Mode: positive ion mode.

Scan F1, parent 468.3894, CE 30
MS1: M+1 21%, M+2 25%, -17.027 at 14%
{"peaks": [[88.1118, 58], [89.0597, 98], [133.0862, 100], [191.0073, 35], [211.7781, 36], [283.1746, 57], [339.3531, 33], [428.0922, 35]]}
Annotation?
Tentative composition C24H54NO7+. Estimated probability 0.69. Eluted at 18.1 min.
Peak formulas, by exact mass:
  283.1746 C12H27O7+ (loss of C12H27N)

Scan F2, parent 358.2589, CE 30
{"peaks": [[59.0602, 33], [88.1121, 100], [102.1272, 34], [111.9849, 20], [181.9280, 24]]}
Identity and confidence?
Tentative composition C19H36NO5+. Another ion of the same compound would help confirm this. Estimated probability 0.80. The spectrum may be mixed. Eluted at 18.1 min.
Peak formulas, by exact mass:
  88.1121 C5H14N+
  102.1272 C6H16N+

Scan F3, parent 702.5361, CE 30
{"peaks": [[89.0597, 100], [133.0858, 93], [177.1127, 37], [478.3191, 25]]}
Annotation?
Ion C35H76NO12+, likely [M+NH4]+ of C35H72O12; structure open. Likely class: Organooxygen compounds. Estimated probability 0.81. The spectrum may be mixed. Eluted at 18.1 min.
Ranked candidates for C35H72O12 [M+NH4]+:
  CCCCCCCCCCCCCOCCOCCOCCOCCOCCOCCOCCOCCOCCOCCOCCO, p=0.49
  CC(C)CCCCCCCCCCOCCOCCOCCOCCOCCOCCOCCOCCOCCOCCOCCO, p=0.03
  something else, p=0.48
Peak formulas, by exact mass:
  89.0597 C4H9O2+
  133.0858 C6H13O3+
  177.1127 C8H17O4+

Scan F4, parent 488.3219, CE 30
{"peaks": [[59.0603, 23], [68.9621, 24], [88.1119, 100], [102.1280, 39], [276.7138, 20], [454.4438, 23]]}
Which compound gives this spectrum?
By mass alone: 102.1280 C6H16N+, 88.1119 C5H14N+, 59.0603 C2H7N2+. The spectrum may be mixed. Eluted at 18.1 min.

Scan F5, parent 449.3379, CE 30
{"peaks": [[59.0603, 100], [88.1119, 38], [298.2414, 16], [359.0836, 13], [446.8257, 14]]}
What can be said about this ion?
By mass alone: 88.1119 C5H14N+, 59.0603 C2H7N2+. Ranked ion formulas (unconfirmed): C26H45N2O4+ (score 0.11, explains 59%). The spectrum may be mixed. Eluted at 18.1 min.

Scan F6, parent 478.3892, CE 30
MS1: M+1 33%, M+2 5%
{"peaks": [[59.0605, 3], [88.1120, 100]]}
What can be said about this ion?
Tentative composition C29H52NO4+. Estimated probability 0.65. Eluted at 18.1 min.
Peak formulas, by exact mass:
  88.1120 C5H14N+

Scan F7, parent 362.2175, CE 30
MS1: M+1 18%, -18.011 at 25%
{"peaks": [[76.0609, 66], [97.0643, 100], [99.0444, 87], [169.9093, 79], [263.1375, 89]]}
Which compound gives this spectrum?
Tentative composition C17H32NO7+. This scan alone may not settle the call. Eluted at 18.1 min.

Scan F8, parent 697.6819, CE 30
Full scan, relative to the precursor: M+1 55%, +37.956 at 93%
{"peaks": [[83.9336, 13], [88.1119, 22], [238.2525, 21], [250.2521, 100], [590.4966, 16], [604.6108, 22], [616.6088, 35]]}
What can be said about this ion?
A weak lead: Cer 43:1;O3, C43H85NO4, [M+NH4]+. Estimated probability 0.61. Eluted at 18.1 min.
Peak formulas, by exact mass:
  88.1119 C5H14N+
  238.2525 C16H32N+
  250.2521 C17H32N+

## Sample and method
Mass spectrometer: Thermo Orbitrap ID-X Tribrid
Run type: pooled QC
Method: positive mode lipidomics, C18
Run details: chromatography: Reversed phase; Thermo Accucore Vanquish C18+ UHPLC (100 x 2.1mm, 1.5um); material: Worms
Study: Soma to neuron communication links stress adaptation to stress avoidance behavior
